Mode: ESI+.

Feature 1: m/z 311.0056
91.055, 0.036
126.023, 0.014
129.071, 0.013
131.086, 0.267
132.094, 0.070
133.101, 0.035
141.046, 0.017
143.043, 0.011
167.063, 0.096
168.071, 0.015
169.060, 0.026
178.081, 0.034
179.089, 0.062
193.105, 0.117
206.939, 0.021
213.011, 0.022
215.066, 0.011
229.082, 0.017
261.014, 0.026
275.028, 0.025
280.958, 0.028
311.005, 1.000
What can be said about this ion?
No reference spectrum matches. No confident formula. RT = 3.8 min

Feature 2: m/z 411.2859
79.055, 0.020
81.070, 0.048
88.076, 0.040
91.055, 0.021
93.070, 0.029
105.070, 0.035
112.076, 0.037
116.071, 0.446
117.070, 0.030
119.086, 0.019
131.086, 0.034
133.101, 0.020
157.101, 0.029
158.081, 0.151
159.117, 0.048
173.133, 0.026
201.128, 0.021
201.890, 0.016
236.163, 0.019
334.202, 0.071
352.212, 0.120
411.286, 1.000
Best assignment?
Ion formula probably C22H39N2O5+. Another ion of the same compound would help confirm this. RT = 4.9 min.
Peak assignments: 79.055 C6H7+ | 81.070 C6H9+ | 88.076 C4H10NO+ | 91.055 C7H7+ | 93.070 C7H9+ | 105.070 C8H9+ | 112.076 C6H10NO+ | 116.071 C5H10NO2+ | 117.070 C9H9+ | 119.086 C9H11+ | 131.086 C10H11+ | 133.101 C10H13+ | 157.101 C12H13+ | 158.081 C7H12NO3+ | 159.117 C12H15+ | 173.133 C13H17+ | 201.128 C14H17O+ | 334.202 C19H28NO4+ | 352.212 C19H30NO5+ | 411.286 precursor

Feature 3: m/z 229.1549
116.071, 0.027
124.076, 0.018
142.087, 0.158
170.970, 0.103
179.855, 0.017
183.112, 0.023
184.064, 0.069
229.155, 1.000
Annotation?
Ion formula probably C11H21N2O3+. RT = 0.7 min

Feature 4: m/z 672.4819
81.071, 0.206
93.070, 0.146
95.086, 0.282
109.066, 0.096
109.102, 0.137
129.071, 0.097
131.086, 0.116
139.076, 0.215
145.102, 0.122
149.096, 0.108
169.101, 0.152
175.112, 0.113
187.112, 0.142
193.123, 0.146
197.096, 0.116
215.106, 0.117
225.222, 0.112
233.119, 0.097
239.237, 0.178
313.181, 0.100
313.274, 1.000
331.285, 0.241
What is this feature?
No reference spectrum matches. Formula candidates: C40H66NO7+, score 0.16. RT = 5.7 min

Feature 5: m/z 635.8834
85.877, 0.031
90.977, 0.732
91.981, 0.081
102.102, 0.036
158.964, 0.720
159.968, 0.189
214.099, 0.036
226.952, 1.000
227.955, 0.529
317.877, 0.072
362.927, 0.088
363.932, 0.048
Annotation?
Likely inorganic or metal-containing ion. RT = 12.6 min

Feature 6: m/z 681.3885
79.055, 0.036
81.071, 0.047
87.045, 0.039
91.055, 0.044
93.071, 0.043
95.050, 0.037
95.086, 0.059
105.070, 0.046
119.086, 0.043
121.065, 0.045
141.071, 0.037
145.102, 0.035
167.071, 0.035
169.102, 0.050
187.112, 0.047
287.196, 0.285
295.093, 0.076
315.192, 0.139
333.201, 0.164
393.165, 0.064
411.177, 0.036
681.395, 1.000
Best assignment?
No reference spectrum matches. No confident formula. RT = 6.5 min

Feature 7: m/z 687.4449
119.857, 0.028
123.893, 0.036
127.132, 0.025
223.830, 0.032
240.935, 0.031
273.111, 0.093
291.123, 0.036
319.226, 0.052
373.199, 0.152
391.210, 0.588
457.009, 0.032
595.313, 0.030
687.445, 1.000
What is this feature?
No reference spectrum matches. Formula candidates: C38H64NaO9+, score 0.48; C35H68KO10+, score 0.12. RT = 7.0 min

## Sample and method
Organism: Stachytarpheta cayennensis
Acquired on: Q Exactive
Method: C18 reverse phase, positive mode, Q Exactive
Extract: methanol-water (4:1)
Latitude and longitude as deposited: 21.64 N, 158.07 W
Material: plant
Study: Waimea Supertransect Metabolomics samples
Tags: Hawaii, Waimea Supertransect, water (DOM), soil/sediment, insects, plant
